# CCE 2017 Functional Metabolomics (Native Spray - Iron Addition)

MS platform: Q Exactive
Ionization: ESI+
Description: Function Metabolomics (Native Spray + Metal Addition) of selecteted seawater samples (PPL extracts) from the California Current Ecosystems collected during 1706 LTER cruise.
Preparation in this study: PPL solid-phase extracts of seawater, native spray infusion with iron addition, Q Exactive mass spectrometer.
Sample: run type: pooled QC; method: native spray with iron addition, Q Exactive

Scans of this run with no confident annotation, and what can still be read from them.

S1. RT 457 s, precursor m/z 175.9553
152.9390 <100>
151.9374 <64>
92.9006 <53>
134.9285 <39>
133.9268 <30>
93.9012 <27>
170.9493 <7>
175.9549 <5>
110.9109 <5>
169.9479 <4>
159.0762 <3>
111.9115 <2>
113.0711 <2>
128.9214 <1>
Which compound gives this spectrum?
Reads as inorganic or metal-containing ion.

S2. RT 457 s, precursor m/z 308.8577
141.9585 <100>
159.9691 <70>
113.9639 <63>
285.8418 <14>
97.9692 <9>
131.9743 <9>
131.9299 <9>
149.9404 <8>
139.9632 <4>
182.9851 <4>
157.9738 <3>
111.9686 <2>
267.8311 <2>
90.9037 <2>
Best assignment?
Reads as inorganic or metal-containing ion.

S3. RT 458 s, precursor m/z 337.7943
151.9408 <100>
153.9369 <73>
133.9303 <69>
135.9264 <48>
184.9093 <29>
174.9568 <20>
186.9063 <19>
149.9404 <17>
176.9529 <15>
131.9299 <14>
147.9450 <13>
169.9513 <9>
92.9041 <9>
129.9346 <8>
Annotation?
Reads as inorganic or metal-containing ion.

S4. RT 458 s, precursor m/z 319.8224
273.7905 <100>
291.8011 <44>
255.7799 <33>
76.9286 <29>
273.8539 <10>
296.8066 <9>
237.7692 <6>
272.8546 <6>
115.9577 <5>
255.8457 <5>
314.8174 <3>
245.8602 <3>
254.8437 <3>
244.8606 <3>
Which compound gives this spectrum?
Reads as inorganic or metal-containing ion.

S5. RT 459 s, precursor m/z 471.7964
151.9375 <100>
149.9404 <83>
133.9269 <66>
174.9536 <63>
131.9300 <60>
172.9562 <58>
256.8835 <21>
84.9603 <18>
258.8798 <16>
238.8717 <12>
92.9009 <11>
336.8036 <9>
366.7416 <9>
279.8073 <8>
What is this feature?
Reads as inorganic or metal-containing ion.

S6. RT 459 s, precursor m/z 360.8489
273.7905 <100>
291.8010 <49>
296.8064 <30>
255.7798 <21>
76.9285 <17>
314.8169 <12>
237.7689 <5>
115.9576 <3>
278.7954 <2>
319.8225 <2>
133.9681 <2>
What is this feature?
Reads as inorganic or metal-containing ion.

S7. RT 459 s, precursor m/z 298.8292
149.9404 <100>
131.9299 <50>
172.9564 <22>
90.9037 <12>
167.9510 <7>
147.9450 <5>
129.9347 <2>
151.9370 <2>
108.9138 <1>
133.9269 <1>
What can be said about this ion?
Reads as inorganic or metal-containing ion.

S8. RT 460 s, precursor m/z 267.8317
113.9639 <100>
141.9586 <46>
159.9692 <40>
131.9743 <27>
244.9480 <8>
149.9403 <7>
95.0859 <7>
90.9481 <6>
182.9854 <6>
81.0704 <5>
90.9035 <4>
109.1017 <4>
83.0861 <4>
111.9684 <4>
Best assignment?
Reads as inorganic or metal-containing ion.

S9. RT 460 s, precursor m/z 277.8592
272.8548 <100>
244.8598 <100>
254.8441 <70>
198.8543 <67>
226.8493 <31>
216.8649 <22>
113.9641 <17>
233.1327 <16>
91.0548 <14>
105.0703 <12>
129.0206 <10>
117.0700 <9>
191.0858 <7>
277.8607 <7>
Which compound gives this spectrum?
Reads as inorganic or metal-containing ion.

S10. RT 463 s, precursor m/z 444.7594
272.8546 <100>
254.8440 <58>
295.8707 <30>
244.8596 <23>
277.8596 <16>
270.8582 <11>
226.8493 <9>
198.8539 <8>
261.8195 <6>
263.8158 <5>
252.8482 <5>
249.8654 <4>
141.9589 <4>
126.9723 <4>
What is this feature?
Reads as inorganic or metal-containing ion.

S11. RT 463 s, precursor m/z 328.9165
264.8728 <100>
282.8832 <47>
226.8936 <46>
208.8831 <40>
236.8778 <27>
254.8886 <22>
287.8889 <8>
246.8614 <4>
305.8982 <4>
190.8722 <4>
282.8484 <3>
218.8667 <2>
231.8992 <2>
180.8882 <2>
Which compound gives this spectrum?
Reads as inorganic or metal-containing ion.

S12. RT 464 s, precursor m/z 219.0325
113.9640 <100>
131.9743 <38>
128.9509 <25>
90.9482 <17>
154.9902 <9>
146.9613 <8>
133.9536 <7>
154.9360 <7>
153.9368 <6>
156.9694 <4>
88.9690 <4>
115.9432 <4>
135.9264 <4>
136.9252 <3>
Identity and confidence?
Reads as inorganic or metal-containing ion.

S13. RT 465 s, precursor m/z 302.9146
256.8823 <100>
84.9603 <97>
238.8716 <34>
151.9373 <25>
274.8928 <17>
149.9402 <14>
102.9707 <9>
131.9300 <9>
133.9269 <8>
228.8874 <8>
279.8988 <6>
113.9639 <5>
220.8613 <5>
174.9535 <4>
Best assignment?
Reads as inorganic or metal-containing ion.

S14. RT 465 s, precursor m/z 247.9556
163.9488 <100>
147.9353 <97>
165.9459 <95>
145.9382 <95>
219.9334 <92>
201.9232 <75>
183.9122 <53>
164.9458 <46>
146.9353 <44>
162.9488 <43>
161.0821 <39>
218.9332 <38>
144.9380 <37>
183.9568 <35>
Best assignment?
Reads as inorganic or metal-containing ion.

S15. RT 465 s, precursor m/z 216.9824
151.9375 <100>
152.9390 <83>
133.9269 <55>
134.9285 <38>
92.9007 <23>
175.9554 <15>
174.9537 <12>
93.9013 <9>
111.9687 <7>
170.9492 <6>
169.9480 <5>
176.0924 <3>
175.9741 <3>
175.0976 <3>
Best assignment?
Reads as inorganic or metal-containing ion.

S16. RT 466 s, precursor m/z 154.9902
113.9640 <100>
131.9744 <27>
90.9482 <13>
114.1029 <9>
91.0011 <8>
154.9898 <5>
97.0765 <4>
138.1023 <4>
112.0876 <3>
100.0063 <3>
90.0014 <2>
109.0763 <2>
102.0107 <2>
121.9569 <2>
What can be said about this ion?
Reads as inorganic or metal-containing ion.

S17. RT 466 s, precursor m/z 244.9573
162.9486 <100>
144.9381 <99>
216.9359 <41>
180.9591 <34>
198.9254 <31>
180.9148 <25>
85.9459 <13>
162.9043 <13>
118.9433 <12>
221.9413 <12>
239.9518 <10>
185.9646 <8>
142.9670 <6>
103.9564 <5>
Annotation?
Reads as inorganic or metal-containing ion.

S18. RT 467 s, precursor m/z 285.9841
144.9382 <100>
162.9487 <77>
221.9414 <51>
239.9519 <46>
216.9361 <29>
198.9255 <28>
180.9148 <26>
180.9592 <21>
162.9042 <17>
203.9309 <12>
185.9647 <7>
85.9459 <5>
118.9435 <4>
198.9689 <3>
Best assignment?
Reads as inorganic or metal-containing ion.

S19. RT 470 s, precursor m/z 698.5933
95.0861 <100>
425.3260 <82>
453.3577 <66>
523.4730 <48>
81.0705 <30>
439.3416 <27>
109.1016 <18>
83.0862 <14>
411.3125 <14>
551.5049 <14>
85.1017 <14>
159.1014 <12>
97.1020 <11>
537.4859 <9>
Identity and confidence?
Best ion formula, uncertain: C41H80NO7+.
Fragment ions: 81.0705 C6H9+; 83.0862 C6H11+; 85.1017 C6H13+; 95.0861 C7H11+; 97.1020 C7H13+; 109.1016 C8H13+; 159.1014 C8H15O3+; 425.3260 C25H45O5+; 439.3416 C26H47O5+; 453.3577 C27H49O5+; 523.4730 C33H63O4+; 551.5049 C35H67O4+

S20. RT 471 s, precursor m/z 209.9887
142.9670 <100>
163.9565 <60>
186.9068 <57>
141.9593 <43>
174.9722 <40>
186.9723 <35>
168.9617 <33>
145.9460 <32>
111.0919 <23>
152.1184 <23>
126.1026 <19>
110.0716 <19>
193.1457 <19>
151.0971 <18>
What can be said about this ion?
Reads as inorganic or metal-containing ion.

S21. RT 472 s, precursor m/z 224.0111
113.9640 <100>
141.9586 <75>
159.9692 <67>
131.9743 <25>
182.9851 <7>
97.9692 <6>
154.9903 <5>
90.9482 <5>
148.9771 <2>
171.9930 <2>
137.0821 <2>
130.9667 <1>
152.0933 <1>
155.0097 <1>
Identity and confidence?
Reads as inorganic or metal-containing ion.

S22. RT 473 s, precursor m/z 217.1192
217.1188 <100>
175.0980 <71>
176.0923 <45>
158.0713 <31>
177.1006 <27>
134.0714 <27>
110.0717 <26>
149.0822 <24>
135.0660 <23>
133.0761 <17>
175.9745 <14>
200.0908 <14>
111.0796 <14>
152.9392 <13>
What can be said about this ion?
Best ion formula, uncertain: C10H13N6+.
Fragment ions: 110.0717 C5H8N3+; 133.0761 C8H9N2+; 134.0714 C7H8N3+; 135.0660 C6H7N4+; 149.0822 C7H9N4+; 158.0713 C9H8N3+; 175.0980 C9H11N4+; 177.1006 C8H11N5+•; 217.1188 C10H13N6+ (precursor)

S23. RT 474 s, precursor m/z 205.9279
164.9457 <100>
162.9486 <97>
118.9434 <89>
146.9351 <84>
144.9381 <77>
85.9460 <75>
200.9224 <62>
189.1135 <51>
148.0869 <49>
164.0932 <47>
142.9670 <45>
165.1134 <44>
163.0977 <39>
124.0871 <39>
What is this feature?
Unassigned.

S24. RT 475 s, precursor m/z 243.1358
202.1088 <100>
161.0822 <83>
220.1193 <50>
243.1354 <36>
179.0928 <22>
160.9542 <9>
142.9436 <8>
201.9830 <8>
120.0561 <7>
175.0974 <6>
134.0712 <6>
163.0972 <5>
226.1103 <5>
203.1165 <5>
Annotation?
By mass alone: 163.0972 C7H15O4+, 161.0822 C8H9N4+, 134.0712 C7H8N3+, 120.0561 C6H6N3+.

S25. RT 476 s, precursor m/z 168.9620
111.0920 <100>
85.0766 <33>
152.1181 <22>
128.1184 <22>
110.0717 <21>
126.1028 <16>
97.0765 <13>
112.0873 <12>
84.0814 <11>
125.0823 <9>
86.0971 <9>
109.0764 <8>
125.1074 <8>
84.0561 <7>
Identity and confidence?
Not annotated.

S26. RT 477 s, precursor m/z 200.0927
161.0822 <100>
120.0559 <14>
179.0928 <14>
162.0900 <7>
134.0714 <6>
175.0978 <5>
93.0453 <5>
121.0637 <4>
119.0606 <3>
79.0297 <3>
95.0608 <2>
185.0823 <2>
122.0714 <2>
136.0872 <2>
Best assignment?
By mass alone: 134.0714 C7H8N3+, 120.0559 C6H6N3+. Tentative formulas, best first: C10H10N5+, score 0.27.

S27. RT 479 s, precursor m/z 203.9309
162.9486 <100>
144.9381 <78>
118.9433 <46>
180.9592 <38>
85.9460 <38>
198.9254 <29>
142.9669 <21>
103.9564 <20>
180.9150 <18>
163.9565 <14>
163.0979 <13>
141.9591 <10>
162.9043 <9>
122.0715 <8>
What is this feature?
Reads as inorganic or metal-containing ion.

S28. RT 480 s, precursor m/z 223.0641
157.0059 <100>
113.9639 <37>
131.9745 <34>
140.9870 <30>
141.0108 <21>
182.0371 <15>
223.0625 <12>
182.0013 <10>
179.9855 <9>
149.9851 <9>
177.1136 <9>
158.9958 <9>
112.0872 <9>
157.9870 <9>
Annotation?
Probably not a sample metabolite as such: iron adduct ion, FeC8H18NONa+.

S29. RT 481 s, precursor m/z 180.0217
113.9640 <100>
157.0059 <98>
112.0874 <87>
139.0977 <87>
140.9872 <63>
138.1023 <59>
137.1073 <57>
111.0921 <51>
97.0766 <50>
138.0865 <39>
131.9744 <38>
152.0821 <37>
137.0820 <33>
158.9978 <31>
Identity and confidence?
No confident match or formula.
